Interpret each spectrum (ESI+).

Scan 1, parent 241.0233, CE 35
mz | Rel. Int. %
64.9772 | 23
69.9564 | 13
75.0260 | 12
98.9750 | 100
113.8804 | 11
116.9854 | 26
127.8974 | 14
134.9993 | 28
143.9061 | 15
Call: Likely inorganic or metal-containing ion. Retention time: 776 s.

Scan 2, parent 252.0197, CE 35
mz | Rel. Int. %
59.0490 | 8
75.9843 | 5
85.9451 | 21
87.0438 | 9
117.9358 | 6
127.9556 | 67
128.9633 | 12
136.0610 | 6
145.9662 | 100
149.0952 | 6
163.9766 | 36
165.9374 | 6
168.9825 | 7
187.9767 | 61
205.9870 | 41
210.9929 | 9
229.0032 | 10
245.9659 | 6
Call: Likely inorganic or metal-containing ion. Retention time: 776 s.

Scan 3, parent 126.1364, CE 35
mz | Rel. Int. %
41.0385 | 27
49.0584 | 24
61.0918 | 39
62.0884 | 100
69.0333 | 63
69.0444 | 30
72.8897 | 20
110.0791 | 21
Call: No annotation. Retention time: 779 s.

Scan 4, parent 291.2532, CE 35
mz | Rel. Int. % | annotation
57.0696 | 70 | C4H9+
63.9631 | 14 | 
71.0853 | 37 | C5H11+
83.0852 | 14 | C6H11+
85.1009 | 27 | C6H13+
89.0593 | 100 | 
95.0599 | 12 | 
111.9680 | 11 | 
115.0958 | 13 | 
121.1486 | 14 | 
151.0960 | 25 | C6H15O4+ (C10H20 lost)
189.0676 | 17 | 
Call: [M+H]+ of C16H34O4; a weak lead is 2-[2-(2-decoxyethoxy)ethoxy]ethanol, CCCCCCCCCCOCCOCCOCCO or something close to it. Class: Organooxygen compounds. Retention time: 775 s.
Ranked candidates for C16H34O4 [M+H]+: 2-[2-(2-decoxyethoxy)ethoxy]ethanol, CCCCCCCCCCOCCOCCOCCO 70% | 2-[2-[2-(8-methylnonoxy)ethoxy]ethoxy]ethanol, CC(C)CCCCCCCOCCOCCOCCO 3% | not listed 27%

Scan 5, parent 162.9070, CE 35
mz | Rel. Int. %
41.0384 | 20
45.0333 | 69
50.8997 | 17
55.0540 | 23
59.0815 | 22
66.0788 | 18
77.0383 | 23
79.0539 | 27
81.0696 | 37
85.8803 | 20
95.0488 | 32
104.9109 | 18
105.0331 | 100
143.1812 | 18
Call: Unknown. Retention time: 780 s.

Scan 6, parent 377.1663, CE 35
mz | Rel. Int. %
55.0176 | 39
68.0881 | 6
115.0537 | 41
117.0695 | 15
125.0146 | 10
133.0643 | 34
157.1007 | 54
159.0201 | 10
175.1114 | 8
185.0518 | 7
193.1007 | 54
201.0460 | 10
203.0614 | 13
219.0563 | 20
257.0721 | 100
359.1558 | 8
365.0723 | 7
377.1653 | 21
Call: Ion formula probably C24H26O2P+. Retention time: 777 s.

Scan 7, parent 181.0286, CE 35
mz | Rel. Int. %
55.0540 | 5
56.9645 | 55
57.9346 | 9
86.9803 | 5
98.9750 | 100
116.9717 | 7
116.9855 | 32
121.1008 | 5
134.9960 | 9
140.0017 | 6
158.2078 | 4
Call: Likely inorganic or metal-containing ion. Retention time: 778 s.

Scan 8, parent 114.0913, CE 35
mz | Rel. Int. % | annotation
41.0385 | 10 | C3H5+ (C3H7NO lost)
43.0289 | 10 | 
43.0542 | 4 | C3H7+ (C3H5NO lost)
44.0129 | 15 | CH2NO+ (C5H10 lost)
44.0493 | 100 | C2H6N+ (C4H6O lost)
45.9379 | 4 | 
48.9565 | 4 | 
55.0540 | 7 | C4H7+ (C2H5NO lost)
68.0493 | 4 | C4H6N+ (C2H6O lost)
69.0696 | 10 | C5H9+ (CH3NO lost)
72.0444 | 5 | C3H6NO+ (C3H6 lost)
79.0539 | 15 | C6H7+ (H2O + NH3 lost)
91.9081 | 4 | 
114.0909 | 53 | C6H12NO+ precursor
Call: Likely Caprolactam, OC1=NCCCCC1 or a close isomer (C6H11NO, [M+H]+). Class: Lactams. The spectrum may be mixed. Retention time: 775 s.
Ranked candidates for C6H11NO [M+H]+: Caprolactam, OC1=NCCCCC1 40% | Cyclohexanone oxime, ON=C1CCCCC1 9% | not listed 51%

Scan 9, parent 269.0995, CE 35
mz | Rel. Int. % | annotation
65.0187 | 7 | 
104.9919 | 70 | 
137.0046 | 9 | C7H5OS+ (C10H12 lost)
185.0413 | 11 | C12H9S+ (C5H8O lost)
197.0413 | 10 | C13H9S+ (C4H8O lost)
213.0365 | 39 | C13H9OS+ (C4H8 lost)
225.0355 | 11 | C14H9OS+ (C3H8 lost)
226.0449 | 8 | C14H10OS+•
241.0677 | 65 | C15H13OS+ (C2H4 lost)
269.0989 | 100 | C17H17OS+ precursor
Call: The ion is C17H17OS+. Class: Benzothiophenes. Retention time: 778 s.

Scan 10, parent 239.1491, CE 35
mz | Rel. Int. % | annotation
45.0333 | 100 | C2H5O+ (C8H18O5 lost)
76.0714 | 4 | 
89.0594 | 42 | C4H9O2+ (C6H14O4 lost)
95.0857 | 4 | 
105.9154 | 4 | 
124.9420 | 4 | 
129.1575 | 4 | 
133.0856 | 9 | C6H13O3+ (C4H10O3 lost)
Call: Likely pentaethylene glycol, OCCOCCOCCOCCOCCO or a close isomer (C10H22O6, [M+H]+). Class: Organooxygen compounds. Retention time: 778 s.
Ranked candidates for C10H22O6 [M+H]+: pentaethylene glycol, OCCOCCOCCOCCOCCO 49% | not listed 51%

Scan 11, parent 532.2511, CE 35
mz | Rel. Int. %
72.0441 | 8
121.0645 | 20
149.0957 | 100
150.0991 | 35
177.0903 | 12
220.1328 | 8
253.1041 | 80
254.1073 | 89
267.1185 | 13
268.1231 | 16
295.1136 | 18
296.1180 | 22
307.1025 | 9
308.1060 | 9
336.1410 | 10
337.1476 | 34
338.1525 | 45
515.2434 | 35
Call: Small ions: 149.0957 C10H13O+, 121.0645 C8H9O+, 72.0441 C3H6NO+. Retention time: 775 s.

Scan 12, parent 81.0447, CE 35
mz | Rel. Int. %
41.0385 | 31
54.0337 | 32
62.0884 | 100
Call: C4H5N2+; most likely C4H4N2 as [M+H]+. No structure assigned. Much of the strong signal is not assigned to this ion. Retention time: 778 s.

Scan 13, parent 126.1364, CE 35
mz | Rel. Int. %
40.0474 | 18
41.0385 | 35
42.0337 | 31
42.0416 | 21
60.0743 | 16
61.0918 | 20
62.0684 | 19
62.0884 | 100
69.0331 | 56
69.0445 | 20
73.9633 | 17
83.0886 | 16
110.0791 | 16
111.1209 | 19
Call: Unassigned. Retention time: 774 s.

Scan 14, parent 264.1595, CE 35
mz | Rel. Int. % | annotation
70.0649 | 6 | C4H8N+ (C11H14O3 lost)
71.0684 | 3 | 
88.0755 | 59 | C4H10NO+ (C11H12O2 lost)
89.0788 | 18 | 
109.0646 | 5 | C7H9O+ (C8H13NO2 lost)
110.0679 | 5 | 
114.0910 | 2 | 
121.0646 | 22 | C8H9O+ (C7H13NO2 lost)
122.0679 | 18 | 
127.0859 | 2 | 
128.1068 | 22 | C7H14NO+ (C8H8O2 lost)
129.1101 | 21 | 
149.0959 | 56 | C10H13O+ (C5H9NO2 lost)
150.0993 | 100 | 
178.0946 | 3 | 
Call: C15H22NO3+; most likely C15H21NO3 as [M+H]+. No structure assigned. Retention time: 777 s.
Ranked candidates for C15H21NO3 [M+H]+: 1-(4-methoxyphenyl)-2-methyl-2-morpholin-4-ylpropan-1-one, COc1ccc(C(=O)C(C)(C)N2CCOCC2)cc1 27% | 1-(3-methoxyphenyl)-2-methyl-2-morpholin-4-ylpropan-1-one, COc1cccc(C(=O)C(C)(C)N2CCOCC2)c1 5% | 2-(4-methoxyphenyl)-2-methyl-1-morpholin-4-ylpropan-1-one, COc1ccc(C(C)(C)C(=O)N2CCOCC2)cc1 4% | not listed 64%

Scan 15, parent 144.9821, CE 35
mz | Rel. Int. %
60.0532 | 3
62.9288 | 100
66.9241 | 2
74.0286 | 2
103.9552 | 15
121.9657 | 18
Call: Likely inorganic or metal-containing ion. Retention time: 776 s.

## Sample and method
Sample origin: Homo sapiens
Acquired on: Thermo Orbitrap Fusion Lumos Tribrid
Study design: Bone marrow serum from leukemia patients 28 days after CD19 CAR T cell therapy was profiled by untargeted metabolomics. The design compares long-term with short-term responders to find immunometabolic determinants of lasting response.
Run details: clinical group: leukemia, short-term responder to CD19 CAR T therapy; treatment: CD19 CAR T cell therapy; time: day 28 after CAR T infusion; material: bone marrow serum; method: HILIC positive
Project: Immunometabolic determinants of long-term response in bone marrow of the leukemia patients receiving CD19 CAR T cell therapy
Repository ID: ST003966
